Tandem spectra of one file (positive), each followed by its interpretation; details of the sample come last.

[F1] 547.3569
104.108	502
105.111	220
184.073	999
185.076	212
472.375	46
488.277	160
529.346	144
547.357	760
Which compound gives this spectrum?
Tentatively the lipid LPC 20:3 (C28H52NO7P, [M+H]+). The selected precursor is its M+1 isotope peak. Retention time: 5.7 min.

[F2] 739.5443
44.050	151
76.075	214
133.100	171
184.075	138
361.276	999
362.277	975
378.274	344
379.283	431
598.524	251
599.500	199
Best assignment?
Losses from the precursor: C2H8NO4P to 598.524. Small ions: 76.075 C3H10NO+, 44.050 C2H6N+. Formula: undetermined. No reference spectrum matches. Retention time: 6.4 min.

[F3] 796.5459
86.097	63	C5H12N+
124.997	52
184.073	999	C5H15NO4P+
737.474	42	C41H70O9P+ loss of C3H9N
778.540	846	C44H77NO8P+ loss of H2O
796.549	402	C44H79NO9P+ (precursor)
Which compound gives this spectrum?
Probably PC 36:5;O, C44H78NO9P, as [M+H]+. Retention time: 5.5 min.

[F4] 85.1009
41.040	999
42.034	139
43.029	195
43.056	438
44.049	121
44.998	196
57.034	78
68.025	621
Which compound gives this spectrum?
Tentative composition C6H13+. The call may need more than this one scan. Retention time: 5.3 min.

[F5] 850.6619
60.082	71	C3H10N+
124.999	56
184.073	965
228.080	41
832.583	114
850.663	999	C48H94NNaO7P+ (precursor)
What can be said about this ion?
Tentative composition C48H94NNaO7P+. This ion alone may not settle the call. Retention time: 4.0 min.

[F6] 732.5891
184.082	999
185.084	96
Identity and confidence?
Ion formula C41H83NO7P+; adduct and structure open. This scan alone may not settle the call. Retention time: 1.9 min.

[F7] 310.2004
55.052	42
79.053	49	C6H7+
85.029	999	C4H5O2+
93.071	135	C7H9+
121.102	84	C9H13+ loss of C8H15NO4
121.159	67
149.094	108
310.203	109	C17H28NO4+ (precursor)
Identity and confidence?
Ion formula C17H28NO4+; adduct and structure open. Likely class: Fatty Acyls. This scan alone may not settle the call. Retention time: 2.7 min.

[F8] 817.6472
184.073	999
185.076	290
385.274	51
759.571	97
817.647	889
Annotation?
Probably PC 38:1, C46H90NO8P, as [M+H]+. The selected precursor is its M+1 isotope peak. Retention time: 4.1 min.

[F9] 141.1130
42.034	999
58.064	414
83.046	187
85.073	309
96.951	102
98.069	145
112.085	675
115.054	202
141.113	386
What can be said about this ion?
Tentative composition C6H13N4+. This ion alone may not settle the call. Retention time: 2.9 min.

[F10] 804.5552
146.981	38
184.072	643	C5H15NO4P+
185.070	86
228.076	51
230.084	31
385.275	41	C25H37O3+
621.485	82
745.476	167	C43H70O8P+ loss of C3H9N
786.594	29
804.555	999	C46H79NO8P+ (precursor)
What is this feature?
Probably PC 38:7, C46H78NO8P, as [M+H]+. This scan alone may not settle the call. Retention time: 3.0 min.

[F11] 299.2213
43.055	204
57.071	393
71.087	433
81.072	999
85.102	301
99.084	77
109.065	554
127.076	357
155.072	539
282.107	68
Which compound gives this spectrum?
Small ions: 109.065 C7H9O+, 85.102 C6H13+, 57.071 C4H9+, 43.055 C3H7+. Formula: undetermined. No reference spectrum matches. Retention time: 6.0 min.

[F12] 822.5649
76.077	48
89.060	68
104.106	40	C5H14NO+
184.074	819	C5H15NO4P+
763.580	71
804.441	43
804.554	999	C46H79NO8P+ loss of H2O
822.563	517	C46H81NO9P+ (precursor)
Which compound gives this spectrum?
Probably PC 38:6;O, C46H80NO9P, as [M+H]+. Retention time: 5.7 min.

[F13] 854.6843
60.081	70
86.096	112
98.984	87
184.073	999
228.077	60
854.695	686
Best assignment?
Small ions: 86.096 C5H12N+, 60.081 C3H10N+. Formula: undetermined. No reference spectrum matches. Retention time: 4.1 min.

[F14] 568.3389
45.053	52
86.094	49
104.105	638
184.072	999
491.250	42
550.327	136	C28H50NNaO6P+ loss of H2O
568.338	953	C28H52NNaO7P+ (precursor)
What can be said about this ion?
Tentative composition C28H52NNaO7P+. Likely class: Glycerophospholipids. This ion alone may not settle the call. Retention time: 1.7 min.

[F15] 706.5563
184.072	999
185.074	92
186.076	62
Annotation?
Tentative formulas, best first: C41H76N3O4S+ 0.16. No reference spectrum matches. Retention time: 3.1 min.

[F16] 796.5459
104.107	43	C5H14NO+
184.074	999	C5H15NO4P+
185.075	48
613.451	41
737.454	153
778.494	95
778.540	490	C44H77NO8P+ loss of H2O
Best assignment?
Probably PC 36:5;O, C44H78NO9P, as [M+H]+. Retention time: 4.9 min.

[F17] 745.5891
184.073	999	C5H15NO4P+
185.076	97
604.537	140
745.583	331	C41H82N2O7P+ (precursor)
What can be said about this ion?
Likely formula C41H81N2O7P ([M+H]+, ion C41H82N2O7P+). Retention time: 3.2 min.

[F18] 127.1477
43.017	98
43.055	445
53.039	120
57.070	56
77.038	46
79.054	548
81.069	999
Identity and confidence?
Ion formula C9H19+; adduct and structure open. Some main peaks are unassigned, so the spectrum may be mixed. Retention time: 2.8 min.

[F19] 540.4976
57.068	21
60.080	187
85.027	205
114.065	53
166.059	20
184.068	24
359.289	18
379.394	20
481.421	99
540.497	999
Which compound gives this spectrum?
Ion formula C33H66NO4+; adduct and structure open. This scan alone may not settle the call. Retention time: 2.8 min.

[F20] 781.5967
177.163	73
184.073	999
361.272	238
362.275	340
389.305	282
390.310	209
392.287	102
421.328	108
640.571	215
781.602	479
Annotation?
Formula: undetermined. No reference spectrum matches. Retention time: 6.1 min.

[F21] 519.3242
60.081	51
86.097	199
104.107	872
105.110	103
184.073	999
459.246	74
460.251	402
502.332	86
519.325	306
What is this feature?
Tentative composition C24H50NNaO7P+. The selected precursor is its M+1 isotope peak. Retention time: 6.5 min.

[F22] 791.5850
184.073	999	C5H15NO4P+
185.076	121
186.078	40
791.585	545	C42H84N2O9P+ (precursor)
Best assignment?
Tentative composition C42H84N2O9P+. Retention time: 3.9 min.

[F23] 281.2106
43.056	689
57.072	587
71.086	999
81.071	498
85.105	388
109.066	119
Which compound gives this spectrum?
Small ions: 109.066 C7H9O+, 71.086 C5H11+. Formula: undetermined. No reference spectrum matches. Retention time: 4.3 min.

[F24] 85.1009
41.039	769	C3H5+ loss of C3H8
43.054	999	C3H7+ loss of C3H6
43.079	54
43.648	71
Identity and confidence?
Ion formula C6H13+; adduct and structure open. Retention time: 2.8 min.

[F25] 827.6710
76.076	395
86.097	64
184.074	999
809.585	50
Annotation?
Small ions: 86.097 C5H12N+, 76.076 C3H10NO+. Formula: undetermined. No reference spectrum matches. Retention time: 6.2 min.

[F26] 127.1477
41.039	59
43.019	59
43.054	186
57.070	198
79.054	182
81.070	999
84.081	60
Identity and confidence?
Ion formula C9H19+; adduct and structure open. Some main peaks are unassigned, so the spectrum may be mixed. Retention time: 5.4 min.

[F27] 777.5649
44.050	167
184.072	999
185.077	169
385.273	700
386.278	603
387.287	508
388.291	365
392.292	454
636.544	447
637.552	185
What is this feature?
Small ions: 44.050 C2H6N+. Formula: undetermined. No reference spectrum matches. Retention time: 6.4 min.

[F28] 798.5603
184.073	999	C5H15NO4P+
755.495	46
780.554	359	C44H79NO8P+ loss of H2O
798.559	878	C44H81NO9P+ (precursor)
Best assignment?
Likely formula C44H80NO9P ([M+H]+, ion C44H81NO9P+). Likely class: Glycerophospholipids. Retention time: 6.2 min.

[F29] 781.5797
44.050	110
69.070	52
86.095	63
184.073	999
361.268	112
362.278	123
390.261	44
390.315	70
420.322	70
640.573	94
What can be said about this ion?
Small ions: 69.070 C5H9+, 44.050 C2H6N+. Formula: undetermined. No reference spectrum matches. Retention time: 5.9 min.

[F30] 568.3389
86.096	48	C5H12N+
104.107	623	C5H14NO+
184.074	999	C5H15NO4P+
550.328	72	C30H49NO6P+ loss of H2O
568.341	706	C30H51NO7P+ (precursor)
Best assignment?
Probably LPC 22:6, C30H50NO7P, as [M+H]+. Retention time: 3.0 min.

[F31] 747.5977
184.072	999	C5H15NO4P+
185.056	55	C7H9N2O4+
185.077	305
359.246	56
361.271	64
747.599	967	C41H84N2O7P+ (precursor)
Which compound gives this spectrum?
Tentative composition C41H84N2O7P+. This ion alone may not settle the call. Retention time: 2.6 min.

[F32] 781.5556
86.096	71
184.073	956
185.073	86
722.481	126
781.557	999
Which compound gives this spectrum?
Losses from the precursor: C3H9N to 722.481. Small ions: 86.096 C5H12N+. Formula: undetermined. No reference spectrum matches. Retention time: 5.1 min.

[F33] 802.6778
184.073	999	C5H15NO4P+
185.077	154
784.584	62
802.686	349	C45H93N3O6P+ (precursor)
Best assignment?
Tentatively the lipid SM 40:2;O2 (C45H89N2O6P, [M+NH4]+). This ion alone may not settle the call. Retention time: 6.4 min.

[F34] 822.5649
184.074	999	C5H15NO4P+
577.518	43	C37H69O4+
763.430	68
804.468	54
804.550	893	C46H79NO8P+ loss of H2O
822.560	309	C46H81NO9P+ (precursor)
What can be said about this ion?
Probably PC 38:6;O, C46H80NO9P, as [M+H]+. Retention time: 4.6 min.

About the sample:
Organism: Homo sapiens
Acquired on: 6545 Q-TOF LC/MS
Dose: 10 uL injection
Gradient duration: 120 min
Dataset: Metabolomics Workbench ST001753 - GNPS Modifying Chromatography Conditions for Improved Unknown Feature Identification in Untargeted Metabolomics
